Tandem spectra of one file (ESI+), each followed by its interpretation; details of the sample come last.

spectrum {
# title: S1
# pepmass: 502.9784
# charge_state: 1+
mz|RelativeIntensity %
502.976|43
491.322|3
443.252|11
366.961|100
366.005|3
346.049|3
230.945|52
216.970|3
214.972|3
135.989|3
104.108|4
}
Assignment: Reads as inorganic or metal-containing ion. Confidence 0.80.

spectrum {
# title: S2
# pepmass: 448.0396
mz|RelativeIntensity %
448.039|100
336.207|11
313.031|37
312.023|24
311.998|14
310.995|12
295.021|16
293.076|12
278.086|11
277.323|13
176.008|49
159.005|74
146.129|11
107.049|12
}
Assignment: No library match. No confident formula. Small ions: 107.049 C7H7O+.

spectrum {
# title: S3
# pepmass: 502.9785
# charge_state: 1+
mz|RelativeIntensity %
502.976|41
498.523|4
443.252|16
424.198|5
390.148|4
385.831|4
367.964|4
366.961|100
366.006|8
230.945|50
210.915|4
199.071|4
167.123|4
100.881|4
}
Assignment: Reads as inorganic or metal-containing ion. Confidence 0.80.

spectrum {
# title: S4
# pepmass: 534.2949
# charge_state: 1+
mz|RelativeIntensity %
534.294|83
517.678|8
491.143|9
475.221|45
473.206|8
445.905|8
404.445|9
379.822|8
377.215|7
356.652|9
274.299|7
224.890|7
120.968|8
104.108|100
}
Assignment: Assigned ions: 475.221 C21H41KO7P+, 104.108 C5H14NO+. Tentatively the lipid LPC 16:0 (C24H50NO7P, [M+K]+). Confidence 0.61.

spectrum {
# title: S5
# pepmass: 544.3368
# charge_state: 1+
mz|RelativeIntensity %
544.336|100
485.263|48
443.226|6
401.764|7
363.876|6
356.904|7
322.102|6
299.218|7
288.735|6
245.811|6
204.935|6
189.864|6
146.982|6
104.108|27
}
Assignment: Assigned ions: 485.263 C23H43NaO7P+, 146.982 C2H5NaO4P+, 104.108 C5H14NO+. Likely the lipid LPC 18:1 (C26H52NO7P, [M+Na]+).

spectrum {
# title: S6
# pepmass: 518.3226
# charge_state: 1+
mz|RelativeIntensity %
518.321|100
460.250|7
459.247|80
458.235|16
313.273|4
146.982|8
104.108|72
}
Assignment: Main product ions: 459.247 C21H41NaO7P+, 313.273 C19H37O3+, 146.982 C2H5NaO4P+, 104.108 C5H14NO+. Likely the lipid LPC 16:0 (C24H50NO7P, [M+Na]+). Confidence 0.70.

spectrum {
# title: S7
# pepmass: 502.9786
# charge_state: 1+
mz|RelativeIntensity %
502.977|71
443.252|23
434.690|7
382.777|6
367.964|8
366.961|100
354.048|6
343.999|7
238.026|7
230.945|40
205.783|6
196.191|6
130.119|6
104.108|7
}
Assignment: Reads as inorganic or metal-containing ion. Confidence 0.80.

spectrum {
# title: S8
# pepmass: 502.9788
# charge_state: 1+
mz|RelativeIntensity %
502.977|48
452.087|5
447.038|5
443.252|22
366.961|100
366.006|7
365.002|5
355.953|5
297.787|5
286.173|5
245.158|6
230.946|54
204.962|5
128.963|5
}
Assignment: Reads as inorganic or metal-containing ion. Confidence 0.80.

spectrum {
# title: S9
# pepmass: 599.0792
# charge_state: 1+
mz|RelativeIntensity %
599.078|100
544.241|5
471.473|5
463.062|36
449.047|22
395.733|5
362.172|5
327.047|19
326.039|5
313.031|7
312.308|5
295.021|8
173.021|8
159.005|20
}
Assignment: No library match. Ranked ion formulas (unconfirmed): C24H24O16P+ (score 0.37, explains 58%); C29H20NaO13+ (score 0.20, explains 58%).

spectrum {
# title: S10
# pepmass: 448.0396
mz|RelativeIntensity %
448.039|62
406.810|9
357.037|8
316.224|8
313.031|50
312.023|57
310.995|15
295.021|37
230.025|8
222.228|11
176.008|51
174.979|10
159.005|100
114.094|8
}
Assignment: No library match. Ranked ion formulas (unconfirmed): C17H16NNaO10P+ (score 0.20, explains 65%).

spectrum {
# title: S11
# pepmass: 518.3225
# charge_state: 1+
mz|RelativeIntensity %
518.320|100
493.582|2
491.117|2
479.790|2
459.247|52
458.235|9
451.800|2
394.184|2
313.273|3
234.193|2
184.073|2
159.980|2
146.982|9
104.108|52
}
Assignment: Fragment formulas: 459.247 C21H41NaO7P+, 313.273 C19H37O3+, 146.982 C2H5NaO4P+, 104.108 C5H14NO+. Tentatively the lipid LPC 16:0 (C24H50NO7P, [M+Na]+). Confidence 0.69.

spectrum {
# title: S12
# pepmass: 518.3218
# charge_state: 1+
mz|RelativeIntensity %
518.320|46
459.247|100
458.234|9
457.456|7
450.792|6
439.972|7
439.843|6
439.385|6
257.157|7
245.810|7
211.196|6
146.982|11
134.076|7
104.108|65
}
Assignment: Fragments: 459.247 C21H41NaO7P+, 146.982 C2H5NaO4P+, 104.108 C5H14NO+. Tentatively the lipid LPC 16:0 (C24H50NO7P, [M+Na]+). Confidence 0.57.

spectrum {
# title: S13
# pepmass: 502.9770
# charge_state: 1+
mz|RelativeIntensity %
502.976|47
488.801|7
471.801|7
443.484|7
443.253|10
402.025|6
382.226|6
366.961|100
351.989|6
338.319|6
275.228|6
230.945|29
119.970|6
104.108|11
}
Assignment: Reads as inorganic or metal-containing ion. Confidence 0.80.

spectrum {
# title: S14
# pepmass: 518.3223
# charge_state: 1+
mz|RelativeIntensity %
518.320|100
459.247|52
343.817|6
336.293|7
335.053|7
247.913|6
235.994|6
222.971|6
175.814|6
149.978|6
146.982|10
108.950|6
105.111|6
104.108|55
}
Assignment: Tentatively the lipid LPC 16:0 (C24H50NO7P, [M+Na]+). Confidence 0.58.

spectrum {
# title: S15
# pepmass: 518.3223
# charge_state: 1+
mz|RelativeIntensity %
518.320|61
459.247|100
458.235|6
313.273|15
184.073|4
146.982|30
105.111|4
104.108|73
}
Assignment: Main product ions: 459.247 C21H41NaO7P+, 146.982 C2H5NaO4P+, 104.108 C5H14NO+. Likely the lipid LPC 16:0 (C24H50NO7P, [M+Na]+). Confidence 0.71.

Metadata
Species: Bathymodiolus puteoserpentis
Study design: On-tissue MALDI imaging MS/MS of cryosections from the deep-sea mussel Bathymodiolus puteoserpentis and its intracellular symbiotic bacteria. The assay supports annotation of host and symbiont metabolites within the metaFISH spatial metabolomics pipeline. No treatment groups are compared.
Method: AP-MALDI imaging, DHB matrix, positive mode
Title: MetaboLights MTBLS805 - GNPS Spatial metabolomics of in situ, host-microbe interactions (On-tissue MALDI imaging MS/MS assay)
